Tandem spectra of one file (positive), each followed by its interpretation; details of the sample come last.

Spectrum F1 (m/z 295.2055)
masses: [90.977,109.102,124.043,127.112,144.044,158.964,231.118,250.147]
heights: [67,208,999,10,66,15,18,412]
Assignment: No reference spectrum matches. Formula: undetermined. Precursor loses C2H7N to 250.147. Low-mass fragments fit 109.102 C8H13+. Observed at 5.2 min.

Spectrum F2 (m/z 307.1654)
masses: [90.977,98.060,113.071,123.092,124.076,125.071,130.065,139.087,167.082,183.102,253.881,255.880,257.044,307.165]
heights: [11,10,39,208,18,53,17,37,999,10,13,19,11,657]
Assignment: Ion formula probably C16H23N2O4+. Observed at 5.2 min.
Annotated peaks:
123.092: C7H11N2+
125.071: C6H9N2O+
167.082: C8H11N2O2+
307.165: C16H23N2O4+ precursor

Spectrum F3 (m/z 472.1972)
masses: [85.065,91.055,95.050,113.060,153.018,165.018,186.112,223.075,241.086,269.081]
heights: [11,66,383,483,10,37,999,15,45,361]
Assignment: Likely formula C25H29NO8 ([M+H]+, ion C25H30NO8+). Observed at 5.2 min.
Annotated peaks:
91.055: C7H7+
95.050: C6H7O+
113.060: C6H9O2+
186.112: C9H16NO3+
241.086: C15H13O3+
269.081: C16H13O4+

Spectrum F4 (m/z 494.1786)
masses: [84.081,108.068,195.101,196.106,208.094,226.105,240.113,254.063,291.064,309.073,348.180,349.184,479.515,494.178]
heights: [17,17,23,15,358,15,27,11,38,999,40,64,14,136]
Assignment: Ion formula probably C25H29NNaO8+. Observed at 5.2 min.
Annotated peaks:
208.094: C9H15NNaO3+
309.073: C16H14NaO5+
494.178: C25H29NNaO8+ precursor

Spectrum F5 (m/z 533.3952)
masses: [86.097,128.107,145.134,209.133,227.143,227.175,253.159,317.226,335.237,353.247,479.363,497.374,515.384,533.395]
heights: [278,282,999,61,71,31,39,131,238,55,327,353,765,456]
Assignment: Likely formula C31H52N2O5 ([M+H]+, ion C31H53N2O5+). Likely class: Steroids and steroid derivatives. Observed at 5.2 min.
Annotated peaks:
86.097: C5H12N+
128.107: C7H14NO+
145.134: C7H17N2O+
209.133: C16H17+
227.143: C16H19O+
479.363: C31H47N2O2+ (loss of 3 H2O)
497.374: C31H49N2O3+ (loss of 2 H2O)
515.384: C31H51N2O4+ (loss of H2O)
533.395: C31H53N2O5+ precursor
Candidates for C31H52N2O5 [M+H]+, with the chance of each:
CC(=O)NCCCCCNC(=O)CCC(C)C1CCC2C3C(=O)CC4CC(O)CCC4(C)C3CC(O)C12C (in silico) 0.19
none of these 0.81

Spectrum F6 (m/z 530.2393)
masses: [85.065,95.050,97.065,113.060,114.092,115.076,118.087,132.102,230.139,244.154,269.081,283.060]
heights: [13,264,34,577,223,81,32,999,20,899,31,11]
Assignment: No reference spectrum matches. Formula candidates: C28H36NO9+, score 0.66. Assuming C28H36NO9+: assigned ions: 244.154 C12H22NO4+, 115.076 C6H11O2+, 113.060 C6H9O2+, 95.050 C6H7O+. Observed at 5.2 min.

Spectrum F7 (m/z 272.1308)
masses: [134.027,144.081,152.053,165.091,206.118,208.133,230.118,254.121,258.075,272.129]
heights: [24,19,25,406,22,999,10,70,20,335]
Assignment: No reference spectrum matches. Formula candidates: C13H22NO3S+, score 0.86. Top candidate: [M+H]+ of C13H21NO3S. Assuming C13H22NO3S+: fragments: 254.121 C13H20NO2S+, 208.133 C12H18NO2+, 165.091 C10H13O2+. Observed at 5.2 min.

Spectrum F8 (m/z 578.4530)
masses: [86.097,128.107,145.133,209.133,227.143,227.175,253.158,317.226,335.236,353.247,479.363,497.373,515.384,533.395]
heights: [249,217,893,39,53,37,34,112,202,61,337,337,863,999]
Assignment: Ion formula probably C33H60N3O5+. Observed at 5.2 min.
Annotated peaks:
86.097: C5H12N+
128.107: C7H14NO+
145.133: C7H17N2O+
227.143: C16H19O+
317.226: C24H29+
479.363: C31H47N2O2+ (loss of C2H13NO3)
497.373: C31H49N2O3+ (loss of C2H11NO2)
515.384: C31H51N2O4+ (loss of C2H9NO)
533.395: C31H53N2O5+ (loss of C2H7N)

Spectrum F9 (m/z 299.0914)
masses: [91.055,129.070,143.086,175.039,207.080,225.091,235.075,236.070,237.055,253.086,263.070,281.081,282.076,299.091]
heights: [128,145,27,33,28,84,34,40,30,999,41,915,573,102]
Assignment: Likely formula C17H14O5 ([M+H]+, ion C17H15O5+). Observed at 5.2 min.
Annotated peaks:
91.055: C7H7+
129.070: C10H9+
225.091: C15H13O2+ (loss of C2H2O3)
253.086: C16H13O3+ (loss of CH2O2)
263.070: C17H11O3+ (loss of 2 H2O)
281.081: C17H13O4+ (loss of H2O)
299.091: C17H15O5+ precursor

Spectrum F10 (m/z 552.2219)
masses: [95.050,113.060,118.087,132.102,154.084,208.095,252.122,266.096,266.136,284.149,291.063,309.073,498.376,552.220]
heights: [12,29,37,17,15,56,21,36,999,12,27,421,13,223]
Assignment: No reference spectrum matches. Formula candidates: C28H35NNaO9+, score 0.19. Observed at 5.2 min.

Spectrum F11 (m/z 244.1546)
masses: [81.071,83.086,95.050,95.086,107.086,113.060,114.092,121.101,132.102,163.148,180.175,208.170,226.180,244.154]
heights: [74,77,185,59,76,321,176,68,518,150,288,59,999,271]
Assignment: Ion formula probably C12H22NO4+. Observed at 5.3 min.

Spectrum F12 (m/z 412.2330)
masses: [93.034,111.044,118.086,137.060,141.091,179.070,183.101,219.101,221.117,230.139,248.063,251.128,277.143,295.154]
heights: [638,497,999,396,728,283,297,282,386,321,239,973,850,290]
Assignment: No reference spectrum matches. Formula candidates: C21H34NO7+, score 0.89. Assuming C21H34NO7+: assigned ions: 295.154 C16H23O5+, 277.143 C16H21O4+, 251.128 C14H19O4+, 230.139 C11H20NO4+, 221.117 C13H17O3+, 219.101 C13H15O3+, 183.101 C10H15O3+, 179.070 C10H11O3+, 141.091 C8H13O2+, 137.060 C8H9O2+, 118.086 C5H12NO2+, 111.044 C6H7O2+, 93.034 C6H5O+. Observed at 5.3 min.

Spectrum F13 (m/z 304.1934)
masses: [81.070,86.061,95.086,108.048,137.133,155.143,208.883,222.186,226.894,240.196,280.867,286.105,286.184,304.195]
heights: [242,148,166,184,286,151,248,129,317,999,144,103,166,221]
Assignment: Likely formula C15H29NO3S ([M+H]+, ion C15H30NO3S+). Observed at 5.3 min.
Annotated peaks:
81.070: C6H9+
86.061: C4H8NO+
95.086: C7H11+
108.048: C3H10NOS+
137.133: C10H17+
155.143: C10H19O+
222.186: C14H24NO+ (loss of CH6O2S)
240.196: C14H26NO2+ (loss of CH4OS)
286.184: C15H28NO2S+ (loss of H2O)
304.195: C15H30NO3S+ precursor

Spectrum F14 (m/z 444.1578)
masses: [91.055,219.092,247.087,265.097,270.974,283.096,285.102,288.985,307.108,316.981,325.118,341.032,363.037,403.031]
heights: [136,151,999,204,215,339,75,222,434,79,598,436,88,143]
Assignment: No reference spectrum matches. Formula: undetermined. Low-mass fragments fit 91.055 C7H7+. Observed at 5.3 min.

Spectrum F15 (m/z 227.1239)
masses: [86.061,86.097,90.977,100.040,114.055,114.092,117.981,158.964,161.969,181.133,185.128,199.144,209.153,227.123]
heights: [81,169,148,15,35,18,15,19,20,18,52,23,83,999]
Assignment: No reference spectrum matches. Formula: undetermined. Observed at 5.3 min.

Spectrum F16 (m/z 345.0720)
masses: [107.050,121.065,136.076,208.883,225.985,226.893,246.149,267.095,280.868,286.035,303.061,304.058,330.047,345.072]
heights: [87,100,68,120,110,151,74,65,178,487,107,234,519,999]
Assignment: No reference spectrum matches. Formula candidates: C16H13N2O7+, score 0.27. Precursor loses C2H2O to 303.061. Low-mass fragments fit 121.065 C8H9O+, 107.050 C7H7O+. Observed at 5.3 min.

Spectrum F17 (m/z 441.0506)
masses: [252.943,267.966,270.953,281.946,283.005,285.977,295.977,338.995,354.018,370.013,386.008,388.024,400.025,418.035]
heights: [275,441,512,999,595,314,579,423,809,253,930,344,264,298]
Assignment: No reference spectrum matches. Formula: undetermined. Observed at 5.3 min.

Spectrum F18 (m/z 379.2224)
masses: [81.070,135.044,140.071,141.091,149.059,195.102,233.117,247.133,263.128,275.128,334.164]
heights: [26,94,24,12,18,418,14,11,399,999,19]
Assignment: Ion formula probably C20H31N2O5+. Observed at 5.3 min.
Annotated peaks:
135.044: C8H7O2+
195.102: C11H15O3+
263.128: C15H19O4+
275.128: C16H19O4+

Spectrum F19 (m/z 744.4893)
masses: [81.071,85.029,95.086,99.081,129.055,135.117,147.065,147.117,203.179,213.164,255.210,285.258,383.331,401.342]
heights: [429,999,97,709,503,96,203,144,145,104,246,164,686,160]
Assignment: Likely formula C39H66O12 ([M+NH4]+, ion C39H70NO12+). Likely class: Steroids and steroid derivatives. Observed at 5.4 min.
Annotated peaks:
81.071: C6H9+
85.029: C4H5O2+
95.086: C7H11+
99.081: C6H11O+
129.055: C6H9O3+
135.117: C10H15+
147.065: C6H11O4+
147.117: C11H15+
203.179: C15H23+
213.164: C16H21+
255.210: C19H27+
285.258: C21H33+
383.331: C27H43O+
401.342: C27H45O2+

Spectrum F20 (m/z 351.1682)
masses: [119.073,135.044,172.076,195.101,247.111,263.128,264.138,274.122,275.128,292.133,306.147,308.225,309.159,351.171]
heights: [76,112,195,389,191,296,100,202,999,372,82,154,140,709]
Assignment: Probably not a sample metabolite as such: calcium adduct ion, CaC13H28N4O3Na+. Observed at 5.4 min.

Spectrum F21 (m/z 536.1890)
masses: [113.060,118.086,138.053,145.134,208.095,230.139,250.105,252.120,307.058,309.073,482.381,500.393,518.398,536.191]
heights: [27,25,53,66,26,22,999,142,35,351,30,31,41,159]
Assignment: Ion formula probably C27H31NNaO9+. Likely class: Flavonoids. Observed at 5.4 min.
Annotated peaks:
138.053: C5H9NNaO2+
250.105: C11H17NNaO4+
252.120: C11H19NNaO4+
309.073: C16H14NaO5+
536.191: C27H31NNaO9+ precursor

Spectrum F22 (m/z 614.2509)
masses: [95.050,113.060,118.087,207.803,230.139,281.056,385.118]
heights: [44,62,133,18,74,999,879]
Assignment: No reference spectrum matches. Formula: undetermined. Low-mass fragments fit 118.087 C5H12NO2+, 113.060 C6H9O2+. Observed at 5.4 min.

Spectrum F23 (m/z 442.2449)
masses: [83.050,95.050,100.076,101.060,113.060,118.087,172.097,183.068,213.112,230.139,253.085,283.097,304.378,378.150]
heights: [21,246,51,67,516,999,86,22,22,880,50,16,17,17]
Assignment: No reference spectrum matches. Formula candidates: C22H36NO8+, score 0.38. Low-mass fragments fit 118.087 C5H12NO2+, 113.060 C6H9O2+, 101.060 C5H9O2+, 100.076 C5H10NO+, 95.050 C6H7O+. Observed at 5.4 min.

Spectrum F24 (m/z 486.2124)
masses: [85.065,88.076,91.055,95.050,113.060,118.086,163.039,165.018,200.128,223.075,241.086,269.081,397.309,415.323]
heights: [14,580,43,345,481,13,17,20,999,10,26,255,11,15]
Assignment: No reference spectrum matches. Formula candidates: C26H32NO8+, score 0.78. Assuming C26H32NO8+: fragments: 269.081 C16H13O4+, 200.128 C10H18NO3+, 113.060 C6H9O2+, 95.050 C6H7O+, 91.055 C7H7+, 88.076 C4H10NO+. Observed at 5.5 min.

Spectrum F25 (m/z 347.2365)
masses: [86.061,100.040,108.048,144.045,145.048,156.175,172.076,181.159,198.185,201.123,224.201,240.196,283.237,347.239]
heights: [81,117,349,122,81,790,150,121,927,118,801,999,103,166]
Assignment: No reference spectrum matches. Formula candidates: C17H35N2O3S+, score 0.80. Top candidate: [M+H]+ of C17H34N2O3S. Assuming C17H35N2O3S+: main product ions: 283.237 C16H31N2O2+, 240.196 C14H26NO2+, 224.201 C14H26NO+, 201.123 C9H17N2O3+, 198.185 C12H24NO+, 181.159 C12H21O+, 156.175 C10H22N+, 108.048 C3H10NOS+, 100.040 C4H6NO2+, 86.061 C4H8NO+. Observed at 5.5 min.

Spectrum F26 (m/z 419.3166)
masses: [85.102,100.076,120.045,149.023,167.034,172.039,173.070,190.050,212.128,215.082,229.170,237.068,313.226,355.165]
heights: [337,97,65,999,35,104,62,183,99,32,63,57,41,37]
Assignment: [M+H]+ of C26H42O4; a weak lead is Diisononyl phthalate, CC(C)CCCCCCOC(=O)c1ccccc1C(=O)OCCCCCCC(C)C or something close to it. A better scan would help confirm this. Observed at 5.5 min.
Annotated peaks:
85.102: C6H13+
149.023: C8H5O3+
Candidates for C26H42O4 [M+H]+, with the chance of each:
Diisononyl phthalate, CC(C)CCCCCCOC(=O)c1ccccc1C(=O)OCCCCCCC(C)C 0.40
none of these 0.60

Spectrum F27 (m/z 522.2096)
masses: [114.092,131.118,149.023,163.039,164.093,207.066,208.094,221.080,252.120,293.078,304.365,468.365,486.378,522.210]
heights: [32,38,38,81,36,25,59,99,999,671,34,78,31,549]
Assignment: Ion formula probably C27H33NNaO8+. Observed at 5.5 min.
Annotated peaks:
163.039: C9H7O3+
208.094: C9H15NNaO3+
221.080: C12H13O4+
252.120: C11H19NNaO4+
293.078: C16H14NaO4+
522.210: C27H33NNaO8+ precursor

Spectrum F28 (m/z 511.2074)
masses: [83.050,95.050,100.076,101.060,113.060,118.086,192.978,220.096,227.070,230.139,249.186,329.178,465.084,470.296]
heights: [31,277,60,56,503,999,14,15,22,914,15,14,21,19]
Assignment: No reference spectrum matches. Formula candidates: C27H31N2O8+, score 0.19. Low-mass fragments fit 118.086 C5H12NO2+, 113.060 C6H9O2+, 101.060 C5H9O2+, 100.076 C5H10NO+, 95.050 C6H7O+. Observed at 5.5 min.

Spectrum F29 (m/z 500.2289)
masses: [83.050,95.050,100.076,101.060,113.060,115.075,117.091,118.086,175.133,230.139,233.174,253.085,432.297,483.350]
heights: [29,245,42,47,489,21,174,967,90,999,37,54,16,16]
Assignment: Ion formula probably C27H34NO8+. This ion alone may not settle the call. Observed at 5.5 min.
Annotated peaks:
95.050: C6H7O+
100.076: C5H10NO+
101.060: C5H9O2+
113.060: C6H9O2+
117.091: C6H13O2+
118.086: C5H12NO2+
175.133: C9H19O3+
230.139: C11H20NO4+
253.085: C16H13O3+

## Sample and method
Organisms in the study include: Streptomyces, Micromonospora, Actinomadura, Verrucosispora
Instrument: Q Exactive
Preparation in this study: Strains grown 7 days in medium A1 at 30 C, broth extracted with EtOAc, dissolved in MeOH at 2 mg/mL; Vanquish UHPLC, Kinetex C18 column, Q Exactive positive mode DDA.
Sample metadata: strain: PTE-028; material: bacterial culture crude extract; time: 7 days; medium: medium A1; method: Q Exactive, C18, positive mode; extract: ethyl acetate
Study: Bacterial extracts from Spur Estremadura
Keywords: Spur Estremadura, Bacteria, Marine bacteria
